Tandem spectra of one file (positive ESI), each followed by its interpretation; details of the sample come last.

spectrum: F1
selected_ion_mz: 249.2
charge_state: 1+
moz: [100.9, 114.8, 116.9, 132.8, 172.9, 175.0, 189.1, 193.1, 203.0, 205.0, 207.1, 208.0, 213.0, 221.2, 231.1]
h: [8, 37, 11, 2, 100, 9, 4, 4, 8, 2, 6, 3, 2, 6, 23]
Ion formula probably C13H29O4+. This spectrum alone may not be enough to confirm it. Elutes at 51.8 min. CE 35.

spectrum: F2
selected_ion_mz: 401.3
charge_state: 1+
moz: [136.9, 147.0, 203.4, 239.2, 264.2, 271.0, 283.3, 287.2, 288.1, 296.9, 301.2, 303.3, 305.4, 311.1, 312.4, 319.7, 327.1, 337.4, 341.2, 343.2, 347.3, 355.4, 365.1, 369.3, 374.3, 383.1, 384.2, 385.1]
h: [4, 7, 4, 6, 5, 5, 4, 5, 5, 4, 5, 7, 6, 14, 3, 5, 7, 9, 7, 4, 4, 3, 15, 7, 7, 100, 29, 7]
Ion formula probably C21H37O7+. This spectrum alone may not be enough to confirm it. Elutes at 50.4 min. CE 35.

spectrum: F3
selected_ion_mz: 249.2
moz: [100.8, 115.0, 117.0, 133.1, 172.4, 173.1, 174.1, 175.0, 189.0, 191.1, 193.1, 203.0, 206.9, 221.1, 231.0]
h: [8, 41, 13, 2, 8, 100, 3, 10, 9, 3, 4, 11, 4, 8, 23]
Ion formula probably C13H29O4+. This spectrum alone may not be enough to confirm it. Elutes at 50.6 min. CE 35.

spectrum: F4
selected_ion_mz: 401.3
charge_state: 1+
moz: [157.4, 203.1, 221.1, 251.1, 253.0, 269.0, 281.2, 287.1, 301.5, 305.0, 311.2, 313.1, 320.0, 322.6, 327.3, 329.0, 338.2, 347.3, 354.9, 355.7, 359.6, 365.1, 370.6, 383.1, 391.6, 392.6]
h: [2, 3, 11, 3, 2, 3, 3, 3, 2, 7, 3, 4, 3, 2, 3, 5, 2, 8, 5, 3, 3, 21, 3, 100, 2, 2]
Ion formula probably C21H37O7+. This spectrum alone may not be enough to confirm it. Elutes at 51.6 min. CE 35.

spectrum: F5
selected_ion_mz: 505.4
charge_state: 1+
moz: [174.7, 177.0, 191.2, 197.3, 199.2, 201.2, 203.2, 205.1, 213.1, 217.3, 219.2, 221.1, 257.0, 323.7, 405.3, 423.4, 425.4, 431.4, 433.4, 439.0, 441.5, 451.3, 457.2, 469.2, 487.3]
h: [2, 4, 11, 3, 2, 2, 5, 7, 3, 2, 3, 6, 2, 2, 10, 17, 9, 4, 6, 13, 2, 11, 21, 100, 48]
Ion formula probably C30H49O6+. This spectrum alone may not be enough to confirm it. Elutes at 52.0 min. CE 35.

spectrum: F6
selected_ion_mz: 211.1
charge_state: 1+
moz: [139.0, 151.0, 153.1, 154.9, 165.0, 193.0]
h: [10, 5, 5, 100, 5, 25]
Ion formula probably C11H15O4+. This spectrum alone may not be enough to confirm it. Elutes at 50.3 min. CE 35.

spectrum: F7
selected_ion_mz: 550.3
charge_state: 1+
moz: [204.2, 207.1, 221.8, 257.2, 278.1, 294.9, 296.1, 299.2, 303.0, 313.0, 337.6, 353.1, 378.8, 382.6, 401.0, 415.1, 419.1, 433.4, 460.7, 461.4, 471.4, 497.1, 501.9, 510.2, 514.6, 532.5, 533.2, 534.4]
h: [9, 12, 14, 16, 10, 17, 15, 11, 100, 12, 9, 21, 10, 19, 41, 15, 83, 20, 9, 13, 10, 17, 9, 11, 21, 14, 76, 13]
Ion formula probably C26H48NO11+. This spectrum alone may not be enough to confirm it. Elutes at 51.8 min. CE 35.

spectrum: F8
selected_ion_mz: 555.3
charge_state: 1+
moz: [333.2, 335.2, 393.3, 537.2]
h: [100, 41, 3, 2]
Ion formula probably C26H44NaO11+. This spectrum alone may not be enough to confirm it. Confidence 0.55. Elutes at 51.9 min. CE 35.

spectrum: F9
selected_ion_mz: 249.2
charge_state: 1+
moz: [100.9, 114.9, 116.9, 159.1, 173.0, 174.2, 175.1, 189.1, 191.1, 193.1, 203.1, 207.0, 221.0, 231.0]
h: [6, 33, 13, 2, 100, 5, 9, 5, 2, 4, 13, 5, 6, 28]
Ion formula probably C13H29O4+. This spectrum alone may not be enough to confirm it. Elutes at 50.5 min. CE 35.

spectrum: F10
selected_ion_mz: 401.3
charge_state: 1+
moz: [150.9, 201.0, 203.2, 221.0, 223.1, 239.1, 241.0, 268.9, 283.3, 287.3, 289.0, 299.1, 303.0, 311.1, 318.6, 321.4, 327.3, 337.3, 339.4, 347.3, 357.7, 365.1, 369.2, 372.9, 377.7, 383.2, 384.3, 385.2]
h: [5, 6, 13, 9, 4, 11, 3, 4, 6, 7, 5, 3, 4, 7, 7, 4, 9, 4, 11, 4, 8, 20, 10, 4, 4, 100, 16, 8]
Ion formula probably C21H37O7+. This spectrum alone may not be enough to confirm it. Elutes at 50.3 min. CE 35.

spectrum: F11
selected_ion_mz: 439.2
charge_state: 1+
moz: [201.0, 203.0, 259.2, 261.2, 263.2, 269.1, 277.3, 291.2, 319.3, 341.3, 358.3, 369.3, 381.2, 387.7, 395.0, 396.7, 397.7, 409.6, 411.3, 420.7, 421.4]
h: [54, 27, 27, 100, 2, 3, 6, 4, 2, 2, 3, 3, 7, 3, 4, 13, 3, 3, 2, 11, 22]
Ion formula probably C21H36NaO8+. This spectrum alone may not be enough to confirm it. Elutes at 51.4 min. CE 35.

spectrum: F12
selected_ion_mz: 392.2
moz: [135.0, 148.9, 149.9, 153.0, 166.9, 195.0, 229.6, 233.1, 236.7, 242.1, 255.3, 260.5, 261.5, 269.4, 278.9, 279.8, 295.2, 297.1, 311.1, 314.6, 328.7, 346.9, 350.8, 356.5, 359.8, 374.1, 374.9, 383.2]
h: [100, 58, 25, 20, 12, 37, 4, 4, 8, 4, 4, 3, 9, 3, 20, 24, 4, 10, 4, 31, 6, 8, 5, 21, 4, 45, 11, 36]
Ion formula probably C18H34NO8+. This spectrum alone may not be enough to confirm it. Elutes at 51.4 min. CE 35.

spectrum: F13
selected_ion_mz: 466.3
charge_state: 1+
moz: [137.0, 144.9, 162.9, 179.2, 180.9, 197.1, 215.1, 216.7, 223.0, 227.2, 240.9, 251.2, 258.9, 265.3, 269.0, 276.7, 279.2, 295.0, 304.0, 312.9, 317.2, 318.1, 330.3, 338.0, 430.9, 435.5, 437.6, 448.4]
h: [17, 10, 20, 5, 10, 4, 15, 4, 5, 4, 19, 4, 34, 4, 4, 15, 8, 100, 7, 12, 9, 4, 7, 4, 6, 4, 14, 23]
Ion formula probably C21H40NO10+. This spectrum alone may not be enough to confirm it. Elutes at 50.6 min. CE 35.

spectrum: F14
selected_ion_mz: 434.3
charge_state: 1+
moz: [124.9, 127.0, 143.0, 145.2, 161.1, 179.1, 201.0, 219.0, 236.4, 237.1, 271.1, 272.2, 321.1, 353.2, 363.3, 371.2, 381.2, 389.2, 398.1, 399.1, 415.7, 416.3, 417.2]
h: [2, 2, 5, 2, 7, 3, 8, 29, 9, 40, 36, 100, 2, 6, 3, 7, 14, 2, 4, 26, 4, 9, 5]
Ion formula probably C21H40NO8+. This spectrum alone may not be enough to confirm it. Elutes at 51.2 min. CE 35.

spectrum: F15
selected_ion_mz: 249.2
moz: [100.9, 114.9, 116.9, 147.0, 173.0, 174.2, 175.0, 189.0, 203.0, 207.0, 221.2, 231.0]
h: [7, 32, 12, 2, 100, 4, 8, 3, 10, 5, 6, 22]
Ion formula probably C13H29O4+. This spectrum alone may not be enough to confirm it. Elutes at 51.8 min. CE 35.

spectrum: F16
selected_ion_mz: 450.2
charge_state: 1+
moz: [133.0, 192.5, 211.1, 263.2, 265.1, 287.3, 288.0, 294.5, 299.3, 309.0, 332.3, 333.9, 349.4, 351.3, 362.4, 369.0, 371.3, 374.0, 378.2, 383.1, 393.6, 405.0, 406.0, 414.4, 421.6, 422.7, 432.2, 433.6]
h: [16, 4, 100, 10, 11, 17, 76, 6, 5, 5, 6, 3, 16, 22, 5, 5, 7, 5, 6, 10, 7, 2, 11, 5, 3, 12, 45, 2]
Ion formula probably C20H36NO10+. This spectrum alone may not be enough to confirm it. Elutes at 51.2 min. CE 35.

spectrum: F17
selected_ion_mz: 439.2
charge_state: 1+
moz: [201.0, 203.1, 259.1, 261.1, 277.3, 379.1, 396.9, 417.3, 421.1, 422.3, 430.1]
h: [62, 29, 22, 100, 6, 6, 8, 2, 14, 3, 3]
Ion formula probably C21H36NaO8+. This spectrum alone may not be enough to confirm it. Elutes at 51.3 min. CE 35.

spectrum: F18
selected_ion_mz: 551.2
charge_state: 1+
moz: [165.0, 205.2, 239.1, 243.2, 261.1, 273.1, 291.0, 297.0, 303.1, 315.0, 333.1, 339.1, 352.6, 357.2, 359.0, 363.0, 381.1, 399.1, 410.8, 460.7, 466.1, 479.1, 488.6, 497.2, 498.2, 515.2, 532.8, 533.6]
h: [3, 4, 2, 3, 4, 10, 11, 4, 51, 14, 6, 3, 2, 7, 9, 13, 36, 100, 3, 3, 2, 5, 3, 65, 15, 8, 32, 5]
Ion formula probably C27H35O12+. This spectrum alone may not be enough to confirm it. Elutes at 50.4 min. CE 35.

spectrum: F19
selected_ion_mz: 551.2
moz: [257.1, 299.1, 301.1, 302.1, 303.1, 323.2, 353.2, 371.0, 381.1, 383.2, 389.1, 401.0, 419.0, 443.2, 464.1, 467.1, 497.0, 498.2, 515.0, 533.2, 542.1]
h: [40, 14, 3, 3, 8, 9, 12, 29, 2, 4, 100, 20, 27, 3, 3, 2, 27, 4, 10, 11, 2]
Ion formula probably C24H32NaO13+. This spectrum alone may not be enough to confirm it. Confidence 0.69. Elutes at 50.7 min. CE 35.

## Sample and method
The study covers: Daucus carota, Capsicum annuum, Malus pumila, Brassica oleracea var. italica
MS platform: LTQ-FT (Thermo Fisher Scientific)
Run details: organism: Fragaria x ananassa; tissue: fruit; isolate: KDRI2022_SE62_KP015
Title: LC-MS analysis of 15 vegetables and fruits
